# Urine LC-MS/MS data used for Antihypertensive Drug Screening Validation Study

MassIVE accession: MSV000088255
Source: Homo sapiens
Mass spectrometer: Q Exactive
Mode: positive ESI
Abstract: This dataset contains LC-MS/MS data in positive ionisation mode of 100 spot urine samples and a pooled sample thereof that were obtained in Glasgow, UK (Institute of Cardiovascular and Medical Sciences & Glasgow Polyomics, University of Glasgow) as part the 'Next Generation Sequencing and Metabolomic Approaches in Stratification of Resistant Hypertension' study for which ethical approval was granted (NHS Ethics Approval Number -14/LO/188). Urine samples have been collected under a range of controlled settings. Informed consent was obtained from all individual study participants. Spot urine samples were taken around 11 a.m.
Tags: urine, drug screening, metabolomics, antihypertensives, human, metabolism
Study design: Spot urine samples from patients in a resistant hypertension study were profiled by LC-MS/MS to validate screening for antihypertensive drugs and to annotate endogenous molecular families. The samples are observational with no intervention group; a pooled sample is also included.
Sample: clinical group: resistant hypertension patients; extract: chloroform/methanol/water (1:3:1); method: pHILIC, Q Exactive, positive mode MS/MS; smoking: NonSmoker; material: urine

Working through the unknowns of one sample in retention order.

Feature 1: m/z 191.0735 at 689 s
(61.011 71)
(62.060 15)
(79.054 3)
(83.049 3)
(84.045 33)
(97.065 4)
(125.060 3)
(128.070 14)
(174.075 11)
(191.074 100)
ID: By mass alone: 97.065 C6H9O+.

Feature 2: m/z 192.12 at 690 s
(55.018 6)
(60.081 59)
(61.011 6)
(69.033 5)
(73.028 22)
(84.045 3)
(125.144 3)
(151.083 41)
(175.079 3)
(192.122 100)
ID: Unknown.

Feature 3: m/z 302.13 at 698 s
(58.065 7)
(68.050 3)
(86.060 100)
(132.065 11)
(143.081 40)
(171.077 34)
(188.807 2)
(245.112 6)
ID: By mass alone: 143.081 C6H11N2O2+, 86.060 C4H8NO+, 58.065 C3H8N+.

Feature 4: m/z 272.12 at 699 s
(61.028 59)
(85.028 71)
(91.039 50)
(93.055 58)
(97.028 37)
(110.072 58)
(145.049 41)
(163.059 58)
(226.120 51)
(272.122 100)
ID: By mass alone: 93.055 C3H9O3+, 85.028 C4H5O2+, 61.028 C2H5O2+.

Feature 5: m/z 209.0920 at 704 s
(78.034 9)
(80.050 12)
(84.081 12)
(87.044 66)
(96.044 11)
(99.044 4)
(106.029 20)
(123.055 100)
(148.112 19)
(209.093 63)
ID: By mass alone: 87.044 C4H7O2+, 84.081 C5H10N+, 80.050 C5H6N+.

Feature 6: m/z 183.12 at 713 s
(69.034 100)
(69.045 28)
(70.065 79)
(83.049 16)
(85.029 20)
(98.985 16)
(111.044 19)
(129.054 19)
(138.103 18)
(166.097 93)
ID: By mass alone: 70.065 C4H8N+. Often a marker: 70.065 (proline immonium); isomers are possible.

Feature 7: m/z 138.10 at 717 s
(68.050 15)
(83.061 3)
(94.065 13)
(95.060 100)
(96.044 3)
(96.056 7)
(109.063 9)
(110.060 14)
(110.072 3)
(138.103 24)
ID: No confident match or formula.

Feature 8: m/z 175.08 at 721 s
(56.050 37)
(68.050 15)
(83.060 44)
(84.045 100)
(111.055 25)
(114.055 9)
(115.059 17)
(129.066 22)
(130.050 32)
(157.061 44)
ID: No confident match or formula.

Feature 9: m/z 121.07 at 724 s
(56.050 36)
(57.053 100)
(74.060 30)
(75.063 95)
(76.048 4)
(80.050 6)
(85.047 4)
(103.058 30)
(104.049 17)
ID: Not annotated.

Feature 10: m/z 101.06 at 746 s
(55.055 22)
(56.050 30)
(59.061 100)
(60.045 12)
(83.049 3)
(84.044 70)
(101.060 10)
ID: By mass alone: 59.061 C2H7N2+, 56.050 C3H6N+, 55.055 C4H7+.

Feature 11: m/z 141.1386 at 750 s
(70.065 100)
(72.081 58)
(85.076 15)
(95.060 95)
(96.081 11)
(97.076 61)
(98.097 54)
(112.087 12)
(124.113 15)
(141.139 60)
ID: By mass alone: 97.076 C5H9N2+, 72.081 C4H10N+, 70.065 C4H8N+. Often a marker: 70.065 (proline immonium); isomers are possible.

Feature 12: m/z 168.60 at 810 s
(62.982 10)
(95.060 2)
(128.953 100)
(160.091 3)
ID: Reads as inorganic or metal-containing ion.

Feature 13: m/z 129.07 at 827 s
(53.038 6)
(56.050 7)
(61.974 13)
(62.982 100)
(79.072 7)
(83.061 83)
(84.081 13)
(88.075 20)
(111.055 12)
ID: No confident match or formula.

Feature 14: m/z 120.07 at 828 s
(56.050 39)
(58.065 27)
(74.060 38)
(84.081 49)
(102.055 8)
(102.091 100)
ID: By mass alone: 58.065 C3H8N+.

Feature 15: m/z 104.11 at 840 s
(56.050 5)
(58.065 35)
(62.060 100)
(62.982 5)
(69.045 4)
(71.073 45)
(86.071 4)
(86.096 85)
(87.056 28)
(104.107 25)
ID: Unassigned.

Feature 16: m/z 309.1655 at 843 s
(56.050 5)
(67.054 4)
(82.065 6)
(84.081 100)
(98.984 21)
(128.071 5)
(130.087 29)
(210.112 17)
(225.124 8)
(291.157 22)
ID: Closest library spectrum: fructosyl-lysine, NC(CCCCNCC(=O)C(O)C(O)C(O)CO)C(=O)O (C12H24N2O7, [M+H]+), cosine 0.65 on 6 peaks; too weak to name it. By mass alone: 84.081 C5H10N+, 82.065 C5H8N+. Often a marker: 84.081 (lysine or pipecolate immonium); isomers are possible.

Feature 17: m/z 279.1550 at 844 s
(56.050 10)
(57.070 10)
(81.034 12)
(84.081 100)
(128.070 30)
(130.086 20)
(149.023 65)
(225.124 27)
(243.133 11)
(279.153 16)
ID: By mass alone: 130.086 C6H12NO2+, 84.081 C5H10N+, 81.034 C5H5O+. Often a marker: 84.081 (lysine or pipecolate immonium); isomers are possible.

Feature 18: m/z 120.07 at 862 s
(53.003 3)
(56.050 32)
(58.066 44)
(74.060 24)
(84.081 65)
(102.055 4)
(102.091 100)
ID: Unassigned.

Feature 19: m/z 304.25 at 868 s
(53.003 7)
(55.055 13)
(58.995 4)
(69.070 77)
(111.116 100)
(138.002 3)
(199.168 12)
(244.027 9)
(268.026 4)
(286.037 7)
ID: By mass alone: 111.116 C8H15+, 69.070 C5H9+, 55.055 C4H7+.

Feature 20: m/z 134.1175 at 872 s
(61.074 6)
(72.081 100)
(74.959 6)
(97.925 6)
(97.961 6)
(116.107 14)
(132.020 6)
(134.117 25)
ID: By mass alone: 116.107 C6H14NO+, 72.081 C4H10N+.

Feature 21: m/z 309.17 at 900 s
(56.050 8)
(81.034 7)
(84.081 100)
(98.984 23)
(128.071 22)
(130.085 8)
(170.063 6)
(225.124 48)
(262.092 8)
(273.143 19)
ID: By mass alone: 84.081 C5H10N+, 81.034 C5H5O+, 56.050 C3H6N+. Often a marker: 84.081 (lysine or pipecolate immonium); isomers are possible.

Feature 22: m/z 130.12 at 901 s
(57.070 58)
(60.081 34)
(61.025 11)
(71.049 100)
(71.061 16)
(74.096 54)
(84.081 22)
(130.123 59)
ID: By mass alone: 84.081 C5H10N+, 74.096 C4H12N+, 60.081 C3H10N+. Often a marker: 84.081 (lysine or pipecolate immonium); isomers are possible.

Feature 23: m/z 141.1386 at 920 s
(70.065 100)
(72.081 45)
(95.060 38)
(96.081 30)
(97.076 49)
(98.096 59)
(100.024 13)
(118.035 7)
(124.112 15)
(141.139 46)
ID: By mass alone: 97.076 C5H9N2+, 72.081 C4H10N+, 70.065 C4H8N+. Often a marker: 70.065 (proline immonium); isomers are possible.

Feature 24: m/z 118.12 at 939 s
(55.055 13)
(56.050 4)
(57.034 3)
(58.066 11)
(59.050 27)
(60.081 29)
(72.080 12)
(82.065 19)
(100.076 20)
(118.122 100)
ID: By mass alone: 72.080 C4H10N+, 60.081 C3H10N+, 58.066 C3H8N+.

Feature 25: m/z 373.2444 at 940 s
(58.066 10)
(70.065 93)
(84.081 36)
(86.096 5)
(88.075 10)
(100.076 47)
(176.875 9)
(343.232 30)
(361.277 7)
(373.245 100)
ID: By mass alone: 100.076 C5H10NO+, 84.081 C5H10N+, 70.065 C4H8N+. Often a marker: 84.081 (lysine or pipecolate immonium), 70.065 (proline immonium); isomers are possible.

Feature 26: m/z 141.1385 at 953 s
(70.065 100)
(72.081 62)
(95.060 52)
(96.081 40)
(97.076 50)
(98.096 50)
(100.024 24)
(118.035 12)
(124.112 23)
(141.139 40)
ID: By mass alone: 98.096 C6H12N+, 72.081 C4H10N+, 70.065 C4H8N+. Often a marker: 70.065 (proline immonium); isomers are possible.

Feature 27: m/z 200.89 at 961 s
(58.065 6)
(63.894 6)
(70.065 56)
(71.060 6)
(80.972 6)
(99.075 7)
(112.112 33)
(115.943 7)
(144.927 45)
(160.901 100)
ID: No confident match or formula.

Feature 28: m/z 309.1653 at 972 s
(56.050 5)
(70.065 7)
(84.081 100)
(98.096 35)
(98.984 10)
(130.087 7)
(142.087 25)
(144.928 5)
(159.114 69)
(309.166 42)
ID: By mass alone: 142.087 C7H12NO2+, 130.087 C6H12NO2+, 84.081 C5H10N+. Often a marker: 84.081 (lysine or pipecolate immonium); isomers are possible.

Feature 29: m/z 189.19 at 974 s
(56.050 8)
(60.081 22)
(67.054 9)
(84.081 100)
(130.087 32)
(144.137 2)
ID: Unassigned.

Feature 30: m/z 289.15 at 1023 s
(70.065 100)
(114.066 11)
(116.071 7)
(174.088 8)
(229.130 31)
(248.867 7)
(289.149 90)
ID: By mass alone: 116.071 C5H10NO2+, 70.065 C4H8N+. Often a marker: 70.065 (proline immonium); isomers are possible.
